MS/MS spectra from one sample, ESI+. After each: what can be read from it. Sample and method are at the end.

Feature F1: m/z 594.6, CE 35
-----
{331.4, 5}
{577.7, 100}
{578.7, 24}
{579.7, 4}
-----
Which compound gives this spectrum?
Likely inorganic or metal-containing ion. A better scan would help confirm this. Observed at 6297 s.

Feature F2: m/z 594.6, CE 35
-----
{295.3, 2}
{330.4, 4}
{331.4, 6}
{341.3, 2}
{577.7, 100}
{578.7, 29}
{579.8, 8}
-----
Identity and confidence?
Likely inorganic or metal-containing ion. Observed at 6299 s.

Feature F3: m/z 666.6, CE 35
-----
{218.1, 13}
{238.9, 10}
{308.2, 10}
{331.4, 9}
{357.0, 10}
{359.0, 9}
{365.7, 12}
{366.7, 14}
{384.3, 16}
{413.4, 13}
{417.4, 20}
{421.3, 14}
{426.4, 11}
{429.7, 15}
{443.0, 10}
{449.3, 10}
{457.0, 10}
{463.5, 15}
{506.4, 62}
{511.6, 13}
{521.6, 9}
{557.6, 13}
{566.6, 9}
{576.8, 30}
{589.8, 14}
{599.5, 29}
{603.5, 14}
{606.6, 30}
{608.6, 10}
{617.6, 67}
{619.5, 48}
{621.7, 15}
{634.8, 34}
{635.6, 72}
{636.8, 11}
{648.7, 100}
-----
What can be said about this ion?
Likely inorganic or metal-containing ion. Observed at 6299 s.

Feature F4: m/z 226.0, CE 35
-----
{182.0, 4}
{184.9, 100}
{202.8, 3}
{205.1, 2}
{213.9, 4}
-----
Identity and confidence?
Likely inorganic or metal-containing ion. Observed at 6306 s.

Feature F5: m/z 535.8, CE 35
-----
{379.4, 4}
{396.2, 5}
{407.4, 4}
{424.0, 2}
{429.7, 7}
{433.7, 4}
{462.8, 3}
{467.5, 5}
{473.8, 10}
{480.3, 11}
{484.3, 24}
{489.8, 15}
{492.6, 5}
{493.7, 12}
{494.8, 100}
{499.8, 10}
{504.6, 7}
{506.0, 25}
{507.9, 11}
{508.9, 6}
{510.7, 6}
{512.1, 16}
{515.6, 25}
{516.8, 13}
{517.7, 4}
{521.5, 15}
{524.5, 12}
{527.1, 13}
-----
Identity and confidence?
Likely inorganic or metal-containing ion. Observed at 6306 s.

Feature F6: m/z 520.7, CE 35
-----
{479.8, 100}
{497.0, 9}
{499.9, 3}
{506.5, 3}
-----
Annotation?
Likely inorganic or metal-containing ion. The spectrum may be mixed. Observed at 6311 s.

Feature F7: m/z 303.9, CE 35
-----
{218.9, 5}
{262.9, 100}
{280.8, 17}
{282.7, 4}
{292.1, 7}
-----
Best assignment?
Likely inorganic or metal-containing ion. The spectrum may be mixed. Observed at 6312 s.

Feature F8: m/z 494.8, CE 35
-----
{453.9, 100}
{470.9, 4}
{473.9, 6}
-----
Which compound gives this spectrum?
Likely inorganic or metal-containing ion. Observed at 6314 s.

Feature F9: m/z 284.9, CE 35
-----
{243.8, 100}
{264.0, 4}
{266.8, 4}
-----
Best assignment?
Likely inorganic or metal-containing ion. Observed at 6316 s.

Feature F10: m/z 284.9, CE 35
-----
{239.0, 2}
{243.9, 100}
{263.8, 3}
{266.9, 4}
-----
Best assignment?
Likely inorganic or metal-containing ion. Observed at 6317 s.

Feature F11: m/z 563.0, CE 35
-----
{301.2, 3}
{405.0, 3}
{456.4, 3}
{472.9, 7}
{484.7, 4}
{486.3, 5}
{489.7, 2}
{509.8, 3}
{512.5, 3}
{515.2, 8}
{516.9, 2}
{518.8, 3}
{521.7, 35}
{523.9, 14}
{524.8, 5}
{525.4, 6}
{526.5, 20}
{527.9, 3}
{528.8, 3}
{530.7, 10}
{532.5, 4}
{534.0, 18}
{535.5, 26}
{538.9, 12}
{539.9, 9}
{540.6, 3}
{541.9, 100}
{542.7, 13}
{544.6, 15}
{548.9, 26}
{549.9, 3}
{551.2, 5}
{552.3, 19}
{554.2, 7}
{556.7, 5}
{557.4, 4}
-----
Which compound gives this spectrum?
Likely inorganic or metal-containing ion. Observed at 6318 s.

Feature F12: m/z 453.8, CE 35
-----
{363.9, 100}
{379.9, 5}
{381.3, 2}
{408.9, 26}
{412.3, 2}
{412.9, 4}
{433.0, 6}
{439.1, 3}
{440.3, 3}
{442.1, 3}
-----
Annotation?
Likely inorganic or metal-containing ion. Observed at 6319 s.

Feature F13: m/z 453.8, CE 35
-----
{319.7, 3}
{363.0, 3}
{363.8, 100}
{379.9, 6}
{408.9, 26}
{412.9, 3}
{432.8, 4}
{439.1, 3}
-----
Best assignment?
Likely inorganic or metal-containing ion. Observed at 6321 s.

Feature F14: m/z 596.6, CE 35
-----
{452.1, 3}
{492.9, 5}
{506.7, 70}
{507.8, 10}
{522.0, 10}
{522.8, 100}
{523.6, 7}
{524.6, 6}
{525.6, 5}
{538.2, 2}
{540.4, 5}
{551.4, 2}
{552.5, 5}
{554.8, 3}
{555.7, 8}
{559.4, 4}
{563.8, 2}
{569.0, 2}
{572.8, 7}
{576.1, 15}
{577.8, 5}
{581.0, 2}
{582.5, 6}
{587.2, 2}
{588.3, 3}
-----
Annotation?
Likely inorganic or metal-containing ion. Observed at 6325 s.

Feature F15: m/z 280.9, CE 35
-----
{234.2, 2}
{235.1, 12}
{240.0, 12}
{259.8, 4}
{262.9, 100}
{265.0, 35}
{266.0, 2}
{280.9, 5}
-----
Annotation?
Likely inorganic or metal-containing ion. A better scan would help confirm this. Observed at 6327 s.

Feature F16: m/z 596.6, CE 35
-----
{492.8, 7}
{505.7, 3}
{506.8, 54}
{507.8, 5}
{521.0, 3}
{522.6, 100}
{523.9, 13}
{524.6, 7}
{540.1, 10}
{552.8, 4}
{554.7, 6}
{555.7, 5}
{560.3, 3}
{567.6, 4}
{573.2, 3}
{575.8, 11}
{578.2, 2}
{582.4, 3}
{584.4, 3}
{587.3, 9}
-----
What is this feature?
Likely inorganic or metal-containing ion. Observed at 6327 s.

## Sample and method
Listed for the study as a whole: food metagenome, blank sample
Acquired on: LTQ-FT (Thermo Fisher Scientific)
This injection: food: Yogurt; organism: food metagenome
Study: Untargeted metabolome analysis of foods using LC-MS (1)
